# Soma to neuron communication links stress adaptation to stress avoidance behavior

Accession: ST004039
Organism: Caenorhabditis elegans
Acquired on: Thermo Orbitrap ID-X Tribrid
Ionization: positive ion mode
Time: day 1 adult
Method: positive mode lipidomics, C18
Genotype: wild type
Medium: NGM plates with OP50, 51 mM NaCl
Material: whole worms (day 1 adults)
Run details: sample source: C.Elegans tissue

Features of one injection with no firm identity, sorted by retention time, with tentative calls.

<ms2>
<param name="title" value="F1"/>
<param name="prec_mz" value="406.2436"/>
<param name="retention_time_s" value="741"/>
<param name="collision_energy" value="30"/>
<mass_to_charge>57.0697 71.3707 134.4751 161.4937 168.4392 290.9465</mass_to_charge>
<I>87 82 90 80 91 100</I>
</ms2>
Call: Ion formula probably C19H36NO8+. A better scan would help confirm this. Much of the strong signal is not assigned to this ion. The spectrum may be mixed.

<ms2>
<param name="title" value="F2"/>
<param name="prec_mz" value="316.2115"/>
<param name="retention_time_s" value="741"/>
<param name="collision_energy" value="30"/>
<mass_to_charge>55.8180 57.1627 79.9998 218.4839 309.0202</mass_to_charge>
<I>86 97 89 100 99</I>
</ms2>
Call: Ion formula probably C16H30NO5+. A better scan would help confirm this. Much of the strong signal is not assigned to this ion.

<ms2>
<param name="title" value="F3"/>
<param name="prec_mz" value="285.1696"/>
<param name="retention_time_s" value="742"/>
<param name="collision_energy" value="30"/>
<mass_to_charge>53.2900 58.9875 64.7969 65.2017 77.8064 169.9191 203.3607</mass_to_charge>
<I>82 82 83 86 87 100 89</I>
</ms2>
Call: Ion formula probably C15H25O5+. Another ion of the same compound would help confirm this. Much of the strong signal is not assigned to this ion.

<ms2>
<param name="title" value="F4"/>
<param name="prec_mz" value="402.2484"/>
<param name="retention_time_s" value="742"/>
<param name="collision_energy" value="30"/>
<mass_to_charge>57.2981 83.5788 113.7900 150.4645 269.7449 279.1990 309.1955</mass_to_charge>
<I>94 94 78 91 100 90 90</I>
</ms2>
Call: Ion formula probably C20H36NO7+. Another ion of the same compound would help confirm this. Much of the strong signal is not assigned to this ion. The spectrum may be mixed.

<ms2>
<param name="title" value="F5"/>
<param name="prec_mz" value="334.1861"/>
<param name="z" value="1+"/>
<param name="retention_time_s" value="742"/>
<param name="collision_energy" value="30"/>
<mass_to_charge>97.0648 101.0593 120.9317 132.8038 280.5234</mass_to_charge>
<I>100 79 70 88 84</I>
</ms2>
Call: Ion formula probably C15H28NO7+. A better scan would help confirm this. Much of the strong signal is not assigned to this ion.

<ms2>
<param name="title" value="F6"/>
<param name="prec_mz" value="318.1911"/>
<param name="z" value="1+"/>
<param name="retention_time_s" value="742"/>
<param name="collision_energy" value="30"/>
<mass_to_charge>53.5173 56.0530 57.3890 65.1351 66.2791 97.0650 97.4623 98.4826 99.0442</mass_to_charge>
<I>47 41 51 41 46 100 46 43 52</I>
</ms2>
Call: Ion formula probably C15H28NO6+. Much of the strong signal is not assigned to this ion.

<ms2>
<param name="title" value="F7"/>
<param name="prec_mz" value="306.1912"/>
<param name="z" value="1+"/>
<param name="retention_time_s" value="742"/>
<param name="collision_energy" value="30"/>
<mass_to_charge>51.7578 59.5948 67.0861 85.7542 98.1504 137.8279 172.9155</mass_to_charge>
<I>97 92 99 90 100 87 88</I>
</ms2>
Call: Ion formula probably C14H28NO6+. Another ion of the same compound would help confirm this. Much of the strong signal is not assigned to this ion.

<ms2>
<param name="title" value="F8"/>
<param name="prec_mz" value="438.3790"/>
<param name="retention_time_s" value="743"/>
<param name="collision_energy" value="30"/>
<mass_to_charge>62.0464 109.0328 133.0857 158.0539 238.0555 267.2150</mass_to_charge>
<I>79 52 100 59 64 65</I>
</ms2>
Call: Ion formula probably C23H52NO6+. A better scan would help confirm this. Much of the strong signal is not assigned to this ion. The spectrum may be mixed.

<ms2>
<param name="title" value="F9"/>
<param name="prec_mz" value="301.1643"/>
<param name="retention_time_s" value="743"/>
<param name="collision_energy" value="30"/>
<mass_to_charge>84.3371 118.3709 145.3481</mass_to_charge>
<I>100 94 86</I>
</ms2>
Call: Ion formula probably C15H25O6+. Another ion of the same compound would help confirm this. Much of the strong signal is not assigned to this ion.

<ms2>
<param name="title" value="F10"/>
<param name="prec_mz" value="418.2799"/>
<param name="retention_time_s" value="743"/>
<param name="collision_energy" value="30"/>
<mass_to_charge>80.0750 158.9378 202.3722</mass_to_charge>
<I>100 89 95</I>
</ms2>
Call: Ion formula probably C21H40NO7+. A better scan would help confirm this. Much of the strong signal is not assigned to this ion.

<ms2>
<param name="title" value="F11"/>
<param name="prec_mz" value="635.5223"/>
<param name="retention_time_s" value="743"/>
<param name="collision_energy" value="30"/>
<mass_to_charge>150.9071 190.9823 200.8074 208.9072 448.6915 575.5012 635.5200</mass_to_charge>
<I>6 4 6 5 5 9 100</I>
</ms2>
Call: Ion formula probably C37H72NaO6+. Another ion of the same compound would help confirm this.

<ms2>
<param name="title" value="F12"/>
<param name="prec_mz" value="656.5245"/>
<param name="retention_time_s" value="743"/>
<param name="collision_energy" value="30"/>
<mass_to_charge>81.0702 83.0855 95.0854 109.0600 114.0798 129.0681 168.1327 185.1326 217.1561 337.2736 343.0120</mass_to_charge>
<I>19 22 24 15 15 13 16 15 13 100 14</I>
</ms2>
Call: Ion formula probably C41H70NO5+.
Peak formulas, by exact mass: 337.2736 C21H37O3+; 185.1326 C14H17+; 95.0854 C7H11+; 83.0855 C6H11+; 81.0702 C6H9+

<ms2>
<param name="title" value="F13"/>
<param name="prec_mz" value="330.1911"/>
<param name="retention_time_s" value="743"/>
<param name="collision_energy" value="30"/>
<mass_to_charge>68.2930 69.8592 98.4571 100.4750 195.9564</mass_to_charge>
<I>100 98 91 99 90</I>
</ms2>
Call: Ion formula probably C16H28NO6+. A better scan would help confirm this. Much of the strong signal is not assigned to this ion. The spectrum may be mixed.

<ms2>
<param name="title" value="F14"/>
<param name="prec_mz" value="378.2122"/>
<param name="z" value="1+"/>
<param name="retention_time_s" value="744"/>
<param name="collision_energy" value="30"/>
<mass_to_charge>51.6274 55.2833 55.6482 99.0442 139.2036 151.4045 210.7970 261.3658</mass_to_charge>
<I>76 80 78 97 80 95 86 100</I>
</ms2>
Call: Ion formula probably C17H32NO8+. A better scan would help confirm this. Much of the strong signal is not assigned to this ion.

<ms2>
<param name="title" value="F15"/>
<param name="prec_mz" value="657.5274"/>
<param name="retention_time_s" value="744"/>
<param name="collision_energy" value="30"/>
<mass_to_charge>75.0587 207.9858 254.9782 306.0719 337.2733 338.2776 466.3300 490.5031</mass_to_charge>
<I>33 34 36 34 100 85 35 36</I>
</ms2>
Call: Ion formula probably C41H70NO5+. The selected precursor is its M+1 isotope peak.

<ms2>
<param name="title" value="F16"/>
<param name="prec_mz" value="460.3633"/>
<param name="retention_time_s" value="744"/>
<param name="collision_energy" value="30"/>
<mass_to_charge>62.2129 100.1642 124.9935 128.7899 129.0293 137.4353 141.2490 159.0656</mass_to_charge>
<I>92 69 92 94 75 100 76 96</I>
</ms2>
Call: Ion formula C25H50NO6+; adduct and structure open. A better scan would help confirm this. Much of the strong signal is not assigned to this ion.

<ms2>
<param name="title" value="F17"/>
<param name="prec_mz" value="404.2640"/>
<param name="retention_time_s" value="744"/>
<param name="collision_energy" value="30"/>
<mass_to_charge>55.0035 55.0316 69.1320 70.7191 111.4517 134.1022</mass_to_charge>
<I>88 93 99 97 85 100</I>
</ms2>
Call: Ion formula probably C20H38NO7+. Another ion of the same compound would help confirm this. Much of the strong signal is not assigned to this ion.

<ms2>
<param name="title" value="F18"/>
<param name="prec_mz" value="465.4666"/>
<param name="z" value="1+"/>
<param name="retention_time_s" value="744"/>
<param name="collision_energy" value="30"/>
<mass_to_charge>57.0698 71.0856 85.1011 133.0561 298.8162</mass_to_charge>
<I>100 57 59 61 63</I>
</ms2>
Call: Ion formula probably C31H61O2+.
Peak formulas, by exact mass: 85.1011 C6H13+; 71.0856 C5H11+; 57.0698 C4H9+
Candidates for C31H60O2 [M+H]+, with the chance of each: Hentriacontane-14,16-dione, CCCCCCCCCCCCCCCC(=O)CC(=O)CCCCCCCCCCCCC: 16%; tridecyl (Z)-octadec-9-enoate, CCCCCCCCC=CCCCCCCCC(=O)OCCCCCCCCCCCCC: 4%; not listed: 80%

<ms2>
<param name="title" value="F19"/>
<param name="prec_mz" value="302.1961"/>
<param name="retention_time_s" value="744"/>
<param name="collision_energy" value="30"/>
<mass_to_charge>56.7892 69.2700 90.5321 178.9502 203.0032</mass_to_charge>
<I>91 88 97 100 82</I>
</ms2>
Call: Ion formula probably C15H28NO5+. A better scan would help confirm this. Much of the strong signal is not assigned to this ion.

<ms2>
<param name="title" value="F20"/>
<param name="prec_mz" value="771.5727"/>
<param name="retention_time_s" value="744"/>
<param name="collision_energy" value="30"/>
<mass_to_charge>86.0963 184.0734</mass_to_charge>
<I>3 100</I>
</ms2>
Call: [M+H]+ of C43H80NO8P; a weak lead is PE-NMe2(18:2(9Z,12Z)/18:1(9Z)), CCCCCC=CCC=CCCCCCCCC(=O)OCC(COP(=O)(O)OCCN(C)C)OC(=O)CCCCCCCC=CCCCCCCCC or something close to it. Class: Glycerophospholipids. The selected precursor is its M+1 isotope peak. The spectrum may be mixed.

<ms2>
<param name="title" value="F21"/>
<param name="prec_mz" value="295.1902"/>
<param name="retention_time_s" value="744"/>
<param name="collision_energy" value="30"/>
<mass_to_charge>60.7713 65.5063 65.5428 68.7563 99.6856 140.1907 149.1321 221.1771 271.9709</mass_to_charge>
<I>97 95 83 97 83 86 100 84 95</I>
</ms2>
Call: Ion formula probably C17H27O4+. A better scan would help confirm this. Much of the strong signal is not assigned to this ion.

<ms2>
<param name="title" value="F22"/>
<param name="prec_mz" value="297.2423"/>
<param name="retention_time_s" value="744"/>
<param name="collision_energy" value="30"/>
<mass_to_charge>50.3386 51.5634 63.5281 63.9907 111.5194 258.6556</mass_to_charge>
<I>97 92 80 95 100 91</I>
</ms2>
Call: Ion formula probably C18H33O3+. A better scan would help confirm this. Much of the strong signal is not assigned to this ion. The spectrum may be mixed.

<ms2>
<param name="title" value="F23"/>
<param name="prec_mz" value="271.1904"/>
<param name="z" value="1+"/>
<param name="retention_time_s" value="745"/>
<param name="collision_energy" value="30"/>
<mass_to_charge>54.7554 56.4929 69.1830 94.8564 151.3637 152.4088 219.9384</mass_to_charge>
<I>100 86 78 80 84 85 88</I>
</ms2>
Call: Ion formula probably C15H27O4+. Another ion of the same compound would help confirm this. Much of the strong signal is not assigned to this ion. The spectrum may be mixed.

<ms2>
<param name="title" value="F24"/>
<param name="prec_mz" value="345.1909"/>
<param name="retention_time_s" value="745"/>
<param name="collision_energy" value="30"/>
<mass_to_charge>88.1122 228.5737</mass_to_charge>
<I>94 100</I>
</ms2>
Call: Ion formula probably C17H29O7+. Another ion of the same compound would help confirm this. Much of the strong signal is not assigned to this ion.

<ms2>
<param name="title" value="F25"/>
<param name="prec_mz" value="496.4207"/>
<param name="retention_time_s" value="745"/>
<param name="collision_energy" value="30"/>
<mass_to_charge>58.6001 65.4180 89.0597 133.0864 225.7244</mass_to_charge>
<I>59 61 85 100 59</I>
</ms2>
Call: [M+NH4]+ of C26H54O7; a weak lead is 3,6,9,12,15,18-Hexaoxadotriacontan-1-ol, CCCCCCCCCCCCCCOCCOCCOCCOCCOCCOCCO or something close to it. Class: Organooxygen compounds.
Candidates for C26H54O7 [M+NH4]+, with the chance of each: 3,6,9,12,15,18-Hexaoxadotriacontan-1-ol, CCCCCCCCCCCCCCOCCOCCOCCOCCOCCOCCO: 28%; not listed: 72%

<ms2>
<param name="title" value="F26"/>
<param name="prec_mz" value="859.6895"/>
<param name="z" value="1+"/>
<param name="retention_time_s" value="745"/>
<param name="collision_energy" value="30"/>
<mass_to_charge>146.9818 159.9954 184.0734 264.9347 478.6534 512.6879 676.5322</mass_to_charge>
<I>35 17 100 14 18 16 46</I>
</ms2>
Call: Ion formula probably C48H96N2O8P+. A better scan would help confirm this.

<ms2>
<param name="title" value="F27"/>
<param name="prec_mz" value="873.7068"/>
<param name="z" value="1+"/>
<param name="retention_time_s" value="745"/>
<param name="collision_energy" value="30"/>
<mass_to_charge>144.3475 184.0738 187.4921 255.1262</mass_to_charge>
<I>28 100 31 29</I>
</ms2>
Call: Ion formula probably C49H98N2O8P+.
Peak formulas, by exact mass: 184.0738 C5H15NO4P+

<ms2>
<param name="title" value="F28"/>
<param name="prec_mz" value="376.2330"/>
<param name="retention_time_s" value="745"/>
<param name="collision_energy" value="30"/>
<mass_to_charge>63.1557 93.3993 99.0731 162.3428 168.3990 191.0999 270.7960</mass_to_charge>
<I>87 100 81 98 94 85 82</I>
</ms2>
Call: Ion formula probably C18H34NO7+. A better scan would help confirm this. Much of the strong signal is not assigned to this ion.

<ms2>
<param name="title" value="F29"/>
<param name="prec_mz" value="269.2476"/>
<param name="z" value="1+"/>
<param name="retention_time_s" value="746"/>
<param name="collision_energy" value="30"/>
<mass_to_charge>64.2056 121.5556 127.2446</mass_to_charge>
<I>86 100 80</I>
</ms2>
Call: Ion formula probably C17H33O2+. A better scan would help confirm this. Much of the strong signal is not assigned to this ion. The spectrum may be mixed.
